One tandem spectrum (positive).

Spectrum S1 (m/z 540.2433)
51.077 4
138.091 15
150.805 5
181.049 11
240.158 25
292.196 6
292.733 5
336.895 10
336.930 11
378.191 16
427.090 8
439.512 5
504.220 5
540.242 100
Tentative composition C26H38NO11+. tR 2.1 min.
Peak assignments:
  540.242 = C26H38NO11+ precursor
  378.191 = C20H28NO6+
  240.158 = C13H22NO3+
  181.049 = C9H9O4+
  138.091 = C8H12NO+

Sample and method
Source: Capsicum annuum
Mass spectrometer: Orbitrap Fusion
This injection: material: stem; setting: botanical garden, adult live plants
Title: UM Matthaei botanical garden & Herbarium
